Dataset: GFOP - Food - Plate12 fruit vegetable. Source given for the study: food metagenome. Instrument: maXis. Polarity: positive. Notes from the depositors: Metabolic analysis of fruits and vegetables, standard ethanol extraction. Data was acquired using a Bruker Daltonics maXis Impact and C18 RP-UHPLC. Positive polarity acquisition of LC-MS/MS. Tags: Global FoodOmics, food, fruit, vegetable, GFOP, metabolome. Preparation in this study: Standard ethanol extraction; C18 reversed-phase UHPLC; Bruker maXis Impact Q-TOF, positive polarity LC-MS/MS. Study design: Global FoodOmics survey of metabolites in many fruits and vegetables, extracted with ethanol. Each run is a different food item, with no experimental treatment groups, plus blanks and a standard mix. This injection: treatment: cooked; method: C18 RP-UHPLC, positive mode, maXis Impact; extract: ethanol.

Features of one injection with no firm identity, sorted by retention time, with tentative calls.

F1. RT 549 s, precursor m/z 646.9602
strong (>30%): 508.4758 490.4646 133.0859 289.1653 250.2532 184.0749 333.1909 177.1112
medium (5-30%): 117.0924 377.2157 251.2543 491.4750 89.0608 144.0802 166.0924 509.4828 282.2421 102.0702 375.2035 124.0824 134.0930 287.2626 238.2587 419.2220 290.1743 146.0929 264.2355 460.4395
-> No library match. No confident formula. By mass alone: 144.0802 C10H10N+.

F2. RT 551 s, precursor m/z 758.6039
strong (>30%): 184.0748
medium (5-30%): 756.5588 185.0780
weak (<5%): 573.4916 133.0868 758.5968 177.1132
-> Ion formula probably C43H85NO7P+. Likely class: Glycerophospholipids. Confidence 0.87.
Peaks:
- 758.5968 C43H85NO7P+ (precursor)
- 184.0748 C12H10NO+

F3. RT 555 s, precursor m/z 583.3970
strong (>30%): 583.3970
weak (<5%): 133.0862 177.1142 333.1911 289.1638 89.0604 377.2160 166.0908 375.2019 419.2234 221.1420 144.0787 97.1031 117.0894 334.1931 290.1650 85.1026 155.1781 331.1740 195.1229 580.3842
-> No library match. No confident formula. By mass alone: 133.0862 C6H13O3+, 89.0604 C4H9O2+. Often a marker: 133.0862 (polyethylene glycol unit), 89.0604 (polyethylene glycol unit); isomers are possible.

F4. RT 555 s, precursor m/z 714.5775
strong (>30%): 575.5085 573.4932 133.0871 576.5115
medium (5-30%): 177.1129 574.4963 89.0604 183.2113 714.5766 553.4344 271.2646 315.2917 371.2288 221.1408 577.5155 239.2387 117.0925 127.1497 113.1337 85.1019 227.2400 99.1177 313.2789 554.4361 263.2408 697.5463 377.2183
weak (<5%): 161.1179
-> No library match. No confident formula. By mass alone: 99.1177 C7H15+, 89.0604 C4H9O2+, 85.1019 C6H13+. Often a marker: 89.0604 (polyethylene glycol unit); isomers are possible.

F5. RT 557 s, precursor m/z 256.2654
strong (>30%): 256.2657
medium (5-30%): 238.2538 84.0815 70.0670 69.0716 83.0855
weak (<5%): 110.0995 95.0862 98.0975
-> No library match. No confident formula. Precursor loses H2O to 238.2538. By mass alone: 98.0975 C6H12N+, 84.0815 C5H10N+, 83.0855 C6H11+. Often a marker: 84.0815 (lysine or pipecolate immonium); isomers are possible.

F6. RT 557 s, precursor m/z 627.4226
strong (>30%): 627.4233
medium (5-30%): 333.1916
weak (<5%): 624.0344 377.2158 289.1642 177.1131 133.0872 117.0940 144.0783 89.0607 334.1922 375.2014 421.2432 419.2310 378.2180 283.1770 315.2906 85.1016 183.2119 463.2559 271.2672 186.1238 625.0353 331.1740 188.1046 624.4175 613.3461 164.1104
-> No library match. No confident formula. By mass alone: 89.0607 C4H9O2+, 85.1016 C6H13+. Often a marker: 89.0607 (polyethylene glycol unit); isomers are possible.

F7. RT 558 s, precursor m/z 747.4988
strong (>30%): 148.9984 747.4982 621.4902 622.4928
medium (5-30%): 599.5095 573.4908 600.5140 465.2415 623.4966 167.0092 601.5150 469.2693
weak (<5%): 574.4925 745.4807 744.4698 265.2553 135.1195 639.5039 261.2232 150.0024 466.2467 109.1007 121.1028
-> Tentatively CCCCCC=CCC=CCCCCCCCC(=O)OCC(COP(=O)(O)OCC)OC(=O)CCCCCCCC=CCC=CCCCCC or a related isomer (C41H73O8P, [M+Na]+). Likely class: Glycerophospholipids. Confidence 0.51.
Structure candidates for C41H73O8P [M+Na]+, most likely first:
- CCCCCC=CCC=CCCCCCCCC(=O)OCC(COP(=O)(O)OCC)OC(=O)CCCCCCCC=CCC=CCCCCC, p=0.51
- CCCC=CCC=CCCCCCCCC(=O)OCC(COP(=O)(O)OCC)OC(=O)CCCCCCCCCC=CCC=CCCCCC, p=0.07
- CCCCC=CCC=CCCCCCCCC(=O)OCC(COP(=O)(O)OCC)OC(=O)CCCCCCCC=CCC=CCCCCCC, p=0.03
- none of these, p=0.39
Peaks:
- 747.4982 C41H73NaO8P+ (precursor)
- 573.4908 C37H65O4+ (C4H8NaO4P lost)
- 465.2415 C25H38O6P+
- 148.9984 C2H7NaO4P+

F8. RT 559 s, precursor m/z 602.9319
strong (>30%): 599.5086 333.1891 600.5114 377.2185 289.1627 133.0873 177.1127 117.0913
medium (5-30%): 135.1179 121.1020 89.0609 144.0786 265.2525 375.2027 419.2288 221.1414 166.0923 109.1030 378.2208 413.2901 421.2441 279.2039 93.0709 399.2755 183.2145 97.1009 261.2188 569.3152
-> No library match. No confident formula. By mass alone: 121.1020 C9H13+, 117.0913 C6H13O2+, 97.1009 C7H13+, 93.0709 C7H9+.

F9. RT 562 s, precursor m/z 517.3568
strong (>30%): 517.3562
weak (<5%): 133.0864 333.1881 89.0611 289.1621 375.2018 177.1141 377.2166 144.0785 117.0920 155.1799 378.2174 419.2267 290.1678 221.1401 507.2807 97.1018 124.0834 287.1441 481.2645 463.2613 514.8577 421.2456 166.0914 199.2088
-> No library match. No confident formula. By mass alone: 155.1799 C11H23+, 133.0864 C6H13O3+, 117.0920 C6H13O2+, 97.1018 C7H13+. Often a marker: 133.0864 (polyethylene glycol unit); isomers are possible.

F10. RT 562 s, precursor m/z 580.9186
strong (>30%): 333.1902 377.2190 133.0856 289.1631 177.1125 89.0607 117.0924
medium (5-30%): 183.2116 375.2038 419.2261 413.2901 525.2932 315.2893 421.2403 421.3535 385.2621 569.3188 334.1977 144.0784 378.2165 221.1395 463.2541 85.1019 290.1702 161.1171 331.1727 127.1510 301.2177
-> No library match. No confident formula. By mass alone: 89.0607 C4H9O2+, 85.1019 C6H13+. Often a marker: 89.0607 (polyethylene glycol unit); isomers are possible.

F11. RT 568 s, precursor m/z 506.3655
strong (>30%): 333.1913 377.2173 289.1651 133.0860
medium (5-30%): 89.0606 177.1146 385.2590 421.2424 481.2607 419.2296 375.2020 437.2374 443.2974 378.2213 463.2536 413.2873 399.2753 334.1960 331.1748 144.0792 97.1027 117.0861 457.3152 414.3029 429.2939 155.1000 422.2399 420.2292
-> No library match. No confident formula. By mass alone: 89.0606 C4H9O2+. Often a marker: 89.0606 (polyethylene glycol unit); isomers are possible.

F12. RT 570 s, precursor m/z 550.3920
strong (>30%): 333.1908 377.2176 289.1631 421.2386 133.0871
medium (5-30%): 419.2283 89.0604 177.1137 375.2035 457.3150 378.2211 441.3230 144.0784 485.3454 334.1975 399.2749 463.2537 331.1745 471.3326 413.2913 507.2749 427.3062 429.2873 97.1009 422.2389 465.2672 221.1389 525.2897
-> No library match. No confident formula. By mass alone: 97.1009 C7H13+, 89.0604 C4H9O2+. Often a marker: 89.0604 (polyethylene glycol unit); isomers are possible.

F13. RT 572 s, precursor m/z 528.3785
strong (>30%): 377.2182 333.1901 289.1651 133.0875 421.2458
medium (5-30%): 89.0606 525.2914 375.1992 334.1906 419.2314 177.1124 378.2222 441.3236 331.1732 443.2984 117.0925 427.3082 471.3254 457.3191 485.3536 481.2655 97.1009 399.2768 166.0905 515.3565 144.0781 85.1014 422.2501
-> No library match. No confident formula. By mass alone: 97.1009 C7H13+, 89.0606 C4H9O2+, 85.1014 C6H13+. Often a marker: 89.0606 (polyethylene glycol unit); isomers are possible.

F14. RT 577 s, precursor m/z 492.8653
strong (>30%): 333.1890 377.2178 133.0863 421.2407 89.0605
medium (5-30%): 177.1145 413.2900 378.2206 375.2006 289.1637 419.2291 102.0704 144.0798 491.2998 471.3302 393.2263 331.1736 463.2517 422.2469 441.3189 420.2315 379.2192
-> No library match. No confident formula. By mass alone: 133.0863 C6H13O3+, 89.0605 C4H9O2+. Often a marker: 133.0863 (polyethylene glycol unit), 89.0605 (polyethylene glycol unit); isomers are possible.

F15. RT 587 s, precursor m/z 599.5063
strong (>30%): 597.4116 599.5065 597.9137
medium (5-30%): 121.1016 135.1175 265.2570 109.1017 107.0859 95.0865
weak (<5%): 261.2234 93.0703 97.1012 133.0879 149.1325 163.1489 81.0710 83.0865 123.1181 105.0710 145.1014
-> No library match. No confident formula. By mass alone: 135.1175 C10H15+, 121.1016 C9H13+, 109.1017 C8H13+, 107.0859 C8H11+, 95.0865 C7H11+.

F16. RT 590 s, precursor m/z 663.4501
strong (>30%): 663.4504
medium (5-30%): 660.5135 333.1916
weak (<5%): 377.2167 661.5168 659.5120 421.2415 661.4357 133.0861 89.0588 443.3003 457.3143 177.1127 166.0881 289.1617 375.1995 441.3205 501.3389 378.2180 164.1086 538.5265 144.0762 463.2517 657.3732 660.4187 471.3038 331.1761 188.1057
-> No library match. No confident formula. By mass alone: 144.0762 C5H10N3O2+, 89.0588 C4H9O2+.

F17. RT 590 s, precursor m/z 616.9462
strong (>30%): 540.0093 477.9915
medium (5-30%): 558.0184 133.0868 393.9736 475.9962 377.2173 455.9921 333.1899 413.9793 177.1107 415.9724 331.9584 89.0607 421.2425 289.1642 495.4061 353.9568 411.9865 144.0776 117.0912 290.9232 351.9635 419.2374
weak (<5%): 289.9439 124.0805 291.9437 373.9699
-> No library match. No confident formula. By mass alone: 133.0868 C6H13O3+, 89.0607 C4H9O2+. Often a marker: 133.0868 (polyethylene glycol unit); isomers are possible.

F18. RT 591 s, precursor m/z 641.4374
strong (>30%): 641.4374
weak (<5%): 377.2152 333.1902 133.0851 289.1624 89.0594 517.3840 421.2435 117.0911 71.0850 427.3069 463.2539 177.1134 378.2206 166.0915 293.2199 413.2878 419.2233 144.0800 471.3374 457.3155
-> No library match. No confident formula. By mass alone: 144.0800 C10H10N+, 89.0594 C4H9O2+, 71.0850 C5H11+. Often a marker: 89.0594 (polyethylene glycol unit); isomers are possible.

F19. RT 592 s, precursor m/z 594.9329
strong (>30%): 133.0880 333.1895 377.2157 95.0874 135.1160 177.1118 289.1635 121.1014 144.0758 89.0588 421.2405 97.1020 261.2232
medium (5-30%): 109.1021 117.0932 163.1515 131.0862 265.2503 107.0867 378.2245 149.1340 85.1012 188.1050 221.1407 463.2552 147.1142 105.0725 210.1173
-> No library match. No confident formula. By mass alone: 144.0758 C5H10N3O2+, 135.1160 C10H15+, 131.0862 C10H11+, 121.1014 C9H13+, 109.1021 C8H13+, 97.1020 C7H13+, 89.0588 C4H9O2+, 85.1012 C6H13+. Often a marker: 89.0588 (polyethylene glycol unit); isomers are possible.
